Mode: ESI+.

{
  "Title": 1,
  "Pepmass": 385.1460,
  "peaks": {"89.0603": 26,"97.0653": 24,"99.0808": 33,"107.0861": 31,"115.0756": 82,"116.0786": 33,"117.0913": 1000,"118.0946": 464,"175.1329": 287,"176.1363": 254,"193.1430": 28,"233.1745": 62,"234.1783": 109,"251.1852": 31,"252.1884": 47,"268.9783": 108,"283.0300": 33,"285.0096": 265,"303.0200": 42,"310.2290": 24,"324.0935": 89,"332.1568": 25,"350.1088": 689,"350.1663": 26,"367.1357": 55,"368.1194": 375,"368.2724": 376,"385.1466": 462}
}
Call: The ion is C16H26NaO9+. This scan alone may not settle the call. Retention time: 377 s.

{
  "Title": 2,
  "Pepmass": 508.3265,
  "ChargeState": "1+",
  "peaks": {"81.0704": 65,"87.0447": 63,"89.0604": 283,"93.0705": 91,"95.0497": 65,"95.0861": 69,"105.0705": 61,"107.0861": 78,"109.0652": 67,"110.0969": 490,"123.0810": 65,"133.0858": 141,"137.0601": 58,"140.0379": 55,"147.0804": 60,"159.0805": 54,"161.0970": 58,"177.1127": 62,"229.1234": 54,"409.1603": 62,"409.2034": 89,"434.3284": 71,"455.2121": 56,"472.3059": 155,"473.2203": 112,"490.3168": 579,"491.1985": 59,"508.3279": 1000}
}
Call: Precursor loses H2O to 490.3168, 2 H2O to 472.3059. Ion C28H46NO7+, likely [M+H]+ of C28H45NO7; structure open. Confidence 0.80. Retention time: 378 s.

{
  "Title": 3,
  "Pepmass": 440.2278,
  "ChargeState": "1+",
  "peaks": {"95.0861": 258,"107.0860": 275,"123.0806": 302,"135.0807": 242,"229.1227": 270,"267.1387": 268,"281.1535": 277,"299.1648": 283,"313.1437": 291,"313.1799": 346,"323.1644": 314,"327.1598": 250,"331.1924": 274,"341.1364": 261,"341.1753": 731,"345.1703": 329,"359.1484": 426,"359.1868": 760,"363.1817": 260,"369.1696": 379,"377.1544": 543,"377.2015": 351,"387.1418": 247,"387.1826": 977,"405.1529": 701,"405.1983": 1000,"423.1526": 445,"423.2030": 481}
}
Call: Precursor loses NH3 to 423.2030. Ion C22H34NO8+, likely [M+NH4]+ of C22H30O8; structure open. Confidence 0.89. Retention time: 378 s.

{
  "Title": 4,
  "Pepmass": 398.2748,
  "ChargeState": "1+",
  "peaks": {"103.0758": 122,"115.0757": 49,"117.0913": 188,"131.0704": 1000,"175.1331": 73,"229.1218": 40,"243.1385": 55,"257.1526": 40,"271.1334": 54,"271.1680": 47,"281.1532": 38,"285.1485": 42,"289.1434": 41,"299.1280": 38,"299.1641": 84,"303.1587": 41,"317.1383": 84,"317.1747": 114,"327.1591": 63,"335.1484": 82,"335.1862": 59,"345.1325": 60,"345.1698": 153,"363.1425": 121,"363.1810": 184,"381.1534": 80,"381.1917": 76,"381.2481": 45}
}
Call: Ion C18H40NO8+, likely [M+NH4]+ of C18H36O8; structure open. Confidence 0.88. Retention time: 381 s.
Ranked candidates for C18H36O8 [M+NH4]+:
13% CC(O)COC(C)COC(C)COC(C)COC(C)COC(C)C(=O)O (in silico)
4% CC(O)COC(C)COC(C)COC(C)C(=O)OC(C)COC(C)CO
83% not listed

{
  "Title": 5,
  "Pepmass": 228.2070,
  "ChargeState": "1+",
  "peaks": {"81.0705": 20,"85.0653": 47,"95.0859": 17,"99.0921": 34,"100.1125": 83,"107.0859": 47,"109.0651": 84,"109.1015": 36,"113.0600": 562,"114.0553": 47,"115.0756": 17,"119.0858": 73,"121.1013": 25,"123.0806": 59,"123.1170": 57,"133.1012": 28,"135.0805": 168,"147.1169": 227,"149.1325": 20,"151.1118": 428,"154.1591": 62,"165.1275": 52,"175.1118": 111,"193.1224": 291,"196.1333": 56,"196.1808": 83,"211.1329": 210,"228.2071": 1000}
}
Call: Precursor loses CH4O to 196.1808. Fragments with one fitting formula: 154.1591 C10H20N+, 123.1170 C9H15+, 100.1125 C6H14N+. Retention time: 382 s.

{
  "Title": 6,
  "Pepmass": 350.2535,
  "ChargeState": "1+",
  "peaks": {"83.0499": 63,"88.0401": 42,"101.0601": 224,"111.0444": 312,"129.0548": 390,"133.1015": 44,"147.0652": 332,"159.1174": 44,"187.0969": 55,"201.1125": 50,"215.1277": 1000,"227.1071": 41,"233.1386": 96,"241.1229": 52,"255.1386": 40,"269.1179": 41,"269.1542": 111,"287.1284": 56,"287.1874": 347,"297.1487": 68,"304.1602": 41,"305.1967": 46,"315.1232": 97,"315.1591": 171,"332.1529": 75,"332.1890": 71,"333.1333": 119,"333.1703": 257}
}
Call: Ion C17H36NO6+, likely [M+NH4]+ of C17H32O6; structure open. Retention time: 385 s.

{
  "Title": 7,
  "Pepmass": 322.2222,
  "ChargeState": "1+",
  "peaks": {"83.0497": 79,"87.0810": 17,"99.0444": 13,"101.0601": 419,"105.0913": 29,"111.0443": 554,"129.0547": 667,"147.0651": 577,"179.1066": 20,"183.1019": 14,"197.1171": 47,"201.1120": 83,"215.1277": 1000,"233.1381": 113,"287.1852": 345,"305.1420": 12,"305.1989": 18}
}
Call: Precursor loses H2O + NH3 to 287.1852. Ion C15H32NO6+, likely [M+NH4]+ of C15H28O6; structure open. Confidence 0.99. Retention time: 386 s.

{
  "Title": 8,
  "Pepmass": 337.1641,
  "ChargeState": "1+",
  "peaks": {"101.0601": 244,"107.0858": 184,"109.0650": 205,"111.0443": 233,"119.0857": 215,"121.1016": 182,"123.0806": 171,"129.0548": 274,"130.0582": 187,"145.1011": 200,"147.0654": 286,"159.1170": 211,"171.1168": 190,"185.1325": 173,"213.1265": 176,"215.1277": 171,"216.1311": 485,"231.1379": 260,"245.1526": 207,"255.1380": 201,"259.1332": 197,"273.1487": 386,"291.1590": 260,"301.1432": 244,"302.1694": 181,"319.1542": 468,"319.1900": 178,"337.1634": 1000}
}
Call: Precursor loses H2O to 319.1542, 2 H2O to 301.1432, CH2O2 to 291.1590, CH2O2 + H2O to 273.1487. Ion C18H25O6+, likely [M+H]+ of C18H24O6; structure open. Confidence 0.76. Retention time: 388 s.

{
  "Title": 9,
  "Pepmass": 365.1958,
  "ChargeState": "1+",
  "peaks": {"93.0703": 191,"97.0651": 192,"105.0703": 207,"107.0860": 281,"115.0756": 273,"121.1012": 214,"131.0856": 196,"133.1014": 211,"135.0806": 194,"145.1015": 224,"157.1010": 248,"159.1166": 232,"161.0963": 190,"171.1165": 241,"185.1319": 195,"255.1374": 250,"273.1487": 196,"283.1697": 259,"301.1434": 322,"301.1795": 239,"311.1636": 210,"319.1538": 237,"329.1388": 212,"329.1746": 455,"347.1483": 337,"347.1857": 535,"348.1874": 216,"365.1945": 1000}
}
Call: Precursor loses H2O to 347.1857, 2 H2O to 329.1746, C2H6O to 319.1538, CH2O2 + H2O to 301.1795. Ion C20H29O6+, likely [M+H]+ of C20H28O6; structure open. Confidence 0.87. Retention time: 390 s.

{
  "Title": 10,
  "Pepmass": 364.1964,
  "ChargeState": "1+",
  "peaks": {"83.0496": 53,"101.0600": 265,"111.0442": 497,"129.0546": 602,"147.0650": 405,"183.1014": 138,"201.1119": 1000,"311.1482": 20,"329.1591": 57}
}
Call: Tentatively 6-[4-(5-carboxypentanoyloxy)butoxy]-6-oxohexanoic acid, O=C(O)CCCCC(=O)OCCCCOC(=O)CCCCC(=O)O (C16H26O8, [M+NH4]+). Confidence 0.63. Retention time: 394 s.
Ranked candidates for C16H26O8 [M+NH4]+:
63% 6-[4-(5-carboxypentanoyloxy)butoxy]-6-oxohexanoic acid, O=C(O)CCCCC(=O)OCCCCOC(=O)CCCCC(=O)O
15% 6-[3-(5-carboxypentanoyloxy)butoxy]-6-oxohexanoic acid, CC(CCOC(=O)CCCCC(=O)O)OC(=O)CCCCC(=O)O
22% not listed

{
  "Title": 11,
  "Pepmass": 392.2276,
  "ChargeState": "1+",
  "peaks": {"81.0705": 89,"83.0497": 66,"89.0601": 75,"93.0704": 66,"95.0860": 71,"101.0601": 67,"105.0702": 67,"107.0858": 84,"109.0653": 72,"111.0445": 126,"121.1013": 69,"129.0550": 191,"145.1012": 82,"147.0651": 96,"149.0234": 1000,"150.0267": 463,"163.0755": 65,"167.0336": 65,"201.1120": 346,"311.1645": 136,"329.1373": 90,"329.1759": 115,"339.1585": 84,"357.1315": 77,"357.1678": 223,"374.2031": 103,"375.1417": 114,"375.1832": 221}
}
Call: Ion C18H34NO8+, likely [M+NH4]+ of C18H30O8; structure open. Confidence 0.88. Retention time: 394 s.

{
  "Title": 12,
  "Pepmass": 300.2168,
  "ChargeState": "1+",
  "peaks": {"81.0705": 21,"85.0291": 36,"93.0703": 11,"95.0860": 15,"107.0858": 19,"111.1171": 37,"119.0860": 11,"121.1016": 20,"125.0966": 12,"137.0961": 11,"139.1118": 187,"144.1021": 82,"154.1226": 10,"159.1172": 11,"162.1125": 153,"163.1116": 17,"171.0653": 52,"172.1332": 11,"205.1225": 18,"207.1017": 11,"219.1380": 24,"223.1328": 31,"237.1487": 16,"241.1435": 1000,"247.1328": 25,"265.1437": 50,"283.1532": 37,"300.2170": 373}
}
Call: Precursor loses C3H9N to 241.1435. The ion is C16H30NO4+. Confidence 1.00. Retention time: 397 s.

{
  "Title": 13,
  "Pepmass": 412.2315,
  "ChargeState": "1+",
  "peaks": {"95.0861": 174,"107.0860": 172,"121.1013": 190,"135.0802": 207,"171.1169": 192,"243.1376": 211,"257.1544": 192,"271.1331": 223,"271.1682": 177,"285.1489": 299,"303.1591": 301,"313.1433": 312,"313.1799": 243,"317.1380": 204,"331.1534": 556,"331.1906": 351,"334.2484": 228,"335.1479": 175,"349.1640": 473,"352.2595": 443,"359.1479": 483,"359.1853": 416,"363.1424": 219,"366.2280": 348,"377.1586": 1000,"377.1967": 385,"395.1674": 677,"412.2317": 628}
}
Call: Tentative composition C21H34NO7+. Confidence 0.76. Retention time: 399 s.

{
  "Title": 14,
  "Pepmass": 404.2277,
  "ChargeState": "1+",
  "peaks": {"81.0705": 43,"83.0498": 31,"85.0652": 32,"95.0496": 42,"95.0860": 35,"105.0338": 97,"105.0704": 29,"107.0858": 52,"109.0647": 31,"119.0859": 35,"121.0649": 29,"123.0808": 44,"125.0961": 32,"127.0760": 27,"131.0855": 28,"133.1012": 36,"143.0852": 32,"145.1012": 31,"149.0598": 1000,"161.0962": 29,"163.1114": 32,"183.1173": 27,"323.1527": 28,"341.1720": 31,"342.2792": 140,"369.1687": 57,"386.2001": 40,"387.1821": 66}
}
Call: Tentatively O=C(OCCOCCOCCOCCOCCOCCO)c1ccccc1 or a related isomer (C19H30O8, [M+NH4]+). Confidence 0.50. Retention time: 399 s.
Ranked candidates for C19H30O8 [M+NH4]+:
38% O=C(OCCOCCOCCOCCOCCOCCO)c1ccccc1
62% not listed

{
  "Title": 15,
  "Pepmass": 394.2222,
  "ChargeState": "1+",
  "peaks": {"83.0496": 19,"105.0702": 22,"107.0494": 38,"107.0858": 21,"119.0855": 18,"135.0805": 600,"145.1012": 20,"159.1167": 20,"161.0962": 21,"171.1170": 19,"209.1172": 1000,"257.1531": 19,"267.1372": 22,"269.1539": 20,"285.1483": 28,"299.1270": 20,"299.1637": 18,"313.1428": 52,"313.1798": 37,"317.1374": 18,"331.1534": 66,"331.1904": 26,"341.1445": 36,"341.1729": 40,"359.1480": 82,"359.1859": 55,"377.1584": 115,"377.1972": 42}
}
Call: [M+NH4]+ of C21H28O6; probably Bisphenol A bis(2,3-dihydroxypropyl) ether, CC(C)(c1ccc(OCC(O)CO)cc1)c1ccc(OCC(O)CO)cc1 or a near isomer. Confidence 0.89. Retention time: 401 s.
Ranked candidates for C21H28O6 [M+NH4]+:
44% Bisphenol A bis(2,3-dihydroxypropyl) ether, CC(C)(c1ccc(OCC(O)CO)cc1)c1ccc(OCC(O)CO)cc1
56% not listed

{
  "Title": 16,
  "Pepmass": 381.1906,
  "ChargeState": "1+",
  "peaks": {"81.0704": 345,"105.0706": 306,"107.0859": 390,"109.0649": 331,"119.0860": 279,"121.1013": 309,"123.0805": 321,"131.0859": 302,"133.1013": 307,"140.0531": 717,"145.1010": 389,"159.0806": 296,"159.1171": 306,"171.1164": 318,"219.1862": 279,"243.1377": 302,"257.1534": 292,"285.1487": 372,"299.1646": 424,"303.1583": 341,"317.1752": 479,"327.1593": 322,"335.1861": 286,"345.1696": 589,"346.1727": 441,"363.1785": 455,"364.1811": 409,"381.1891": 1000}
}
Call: Precursor loses 2 H2O to 345.1696, CH2O2 to 335.1861, 3 H2O to 327.1593, CH2O2 + H2O to 317.1752. Ion C20H29O7+, likely [M+H]+ of C20H28O7; structure open. Confidence 0.89. Retention time: 402 s.

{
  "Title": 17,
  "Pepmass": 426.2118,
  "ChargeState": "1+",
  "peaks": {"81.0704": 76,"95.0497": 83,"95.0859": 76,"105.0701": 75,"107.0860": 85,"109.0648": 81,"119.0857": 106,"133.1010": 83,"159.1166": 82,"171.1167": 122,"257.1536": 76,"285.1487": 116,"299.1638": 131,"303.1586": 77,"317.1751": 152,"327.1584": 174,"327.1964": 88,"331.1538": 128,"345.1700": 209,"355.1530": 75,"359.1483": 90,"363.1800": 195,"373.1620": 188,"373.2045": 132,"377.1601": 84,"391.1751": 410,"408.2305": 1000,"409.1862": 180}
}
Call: Precursor loses NH3 to 409.1862, H2O + NH3 to 391.1751. Ion C21H32NO8+, likely [M+NH4]+ of C21H28O8; structure open. Confidence 0.93. Retention time: 404 s.

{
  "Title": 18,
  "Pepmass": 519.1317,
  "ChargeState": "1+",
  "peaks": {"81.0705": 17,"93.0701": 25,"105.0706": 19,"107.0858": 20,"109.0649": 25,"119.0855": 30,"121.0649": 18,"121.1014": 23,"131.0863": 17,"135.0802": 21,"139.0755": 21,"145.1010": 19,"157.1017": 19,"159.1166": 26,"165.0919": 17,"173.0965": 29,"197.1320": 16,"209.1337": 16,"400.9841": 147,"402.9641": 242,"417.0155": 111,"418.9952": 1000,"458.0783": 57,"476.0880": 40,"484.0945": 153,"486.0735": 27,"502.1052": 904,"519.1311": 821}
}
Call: Precursor loses NH3 to 502.1052, H2O + NH3 to 484.0945. Retention time: 408 s.

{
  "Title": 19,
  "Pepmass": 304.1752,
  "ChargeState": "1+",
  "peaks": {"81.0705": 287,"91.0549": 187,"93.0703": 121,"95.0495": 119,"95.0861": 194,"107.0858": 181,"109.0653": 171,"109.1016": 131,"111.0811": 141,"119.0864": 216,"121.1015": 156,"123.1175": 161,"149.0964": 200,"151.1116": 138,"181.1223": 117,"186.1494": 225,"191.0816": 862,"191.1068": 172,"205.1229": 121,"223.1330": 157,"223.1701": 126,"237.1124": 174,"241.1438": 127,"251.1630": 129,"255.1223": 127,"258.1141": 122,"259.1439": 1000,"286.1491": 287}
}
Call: Tentative composition C14H26NO6+. This scan alone may not settle the call. Confidence 0.86. Retention time: 410 s.

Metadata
Source given for the study: environmental samples
Mass spectrometer: Q Exactive
Depth (m): 11
Method: C18 reverse phase, Q Exactive
Material: seawater dissolved organic matter
Setting: nearshore
Extract: solid phase extraction (PPL), methanol elution
Project: DOM samples from Aruba 2019
